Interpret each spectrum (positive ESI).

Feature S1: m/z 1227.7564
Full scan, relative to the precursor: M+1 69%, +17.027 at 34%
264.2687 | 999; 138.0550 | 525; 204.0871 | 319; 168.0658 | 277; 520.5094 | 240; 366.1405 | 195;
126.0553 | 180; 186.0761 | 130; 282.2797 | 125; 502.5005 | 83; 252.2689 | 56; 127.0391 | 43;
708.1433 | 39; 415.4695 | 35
Ion C60H111N2O23+, likely [M+H]+ of C60H110N2O23; structure open. A better scan would help confirm this. Estimated probability 0.75. Elutes at 2.6 min. CE 30.
Fragment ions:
  126.0553 = C6H8NO2+
  127.0391 = C6H7O3+
  138.0550 = C7H8NO2+
  168.0658 = C8H10NO3+
  204.0871 = C8H14NO5+
  282.2797 = C18H36NO+
  366.1405 = C14H24NO10+
  502.5005 = C34H64NO+
Structure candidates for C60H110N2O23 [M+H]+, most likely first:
  Gb4Cer d18:1/16:0, CCCCCCCCCCCCCC=CC(O)C(COC1OC(CO)C(OC2OC(CO)C(OC3OC(CO)C(O)C(OC4OC(CO)C(O)C(O)C4NC(C)=O)C3O)C(O)C2O)C(O)C1O)NC(=O)CCCCCCCCCCCCCCC 0.30
  iGb4Cer d18:1/16:0, CCCCCCCCCCCCCC=CC(O)C(COC1OC(CO)C(OC2OC(CO)C(O)C(OC3OC(CO)C(O)C(OC4OC(CO)C(O)C(O)C4NC(C)=O)C3O)C2O)C(O)C1O)NC(=O)CCCCCCCCCCCCCCC 0.05
  CCCCCCCCCCCCCC=CC(O)C(COC1OC(CO)C(OC2OC(COC3OC(CO)C(O)C(O)C3NC(C)=O)C(O)C(OC3OC(CO)C(O)C(O)C3O)C2O)C(O)C1O)NC(=O)CCCCCCCCCCCCCCC 0.04
  something else 0.61

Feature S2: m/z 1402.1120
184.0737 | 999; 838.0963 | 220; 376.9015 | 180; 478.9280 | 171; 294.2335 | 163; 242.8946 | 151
Probably SM 34:2;O2, C39H77N2O6P, as [2M+H]+. Another ion of the same compound would help confirm this. Estimated probability 0.88. Elutes at 2.6 min. CE 30.

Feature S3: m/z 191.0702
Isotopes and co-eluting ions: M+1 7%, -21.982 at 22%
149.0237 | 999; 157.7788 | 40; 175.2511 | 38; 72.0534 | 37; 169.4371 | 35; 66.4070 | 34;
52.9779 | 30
Ion formula C11H11O3+; adduct and structure open. A better scan would help confirm this. Estimated probability 0.97. Elutes at 2.6 min. CE 30.
Fragment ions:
  149.0237 = C8H5O3+
Structure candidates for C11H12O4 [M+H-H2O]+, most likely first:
  2-propoxycarbonylbenzoic acid, CCCOC(=O)c1ccccc1C(=O)O 0.36
  something else 0.64

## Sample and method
Species: Homo sapiens
MS platform: Thermo Q Exactive Orbitrap
Extract: methanol
Material: whole blood
Clinical group: healthy control
Method: reversed-phase C18, positive mode
Sample metadata: sample source: Whole blood; disease state: Healthy control
Title: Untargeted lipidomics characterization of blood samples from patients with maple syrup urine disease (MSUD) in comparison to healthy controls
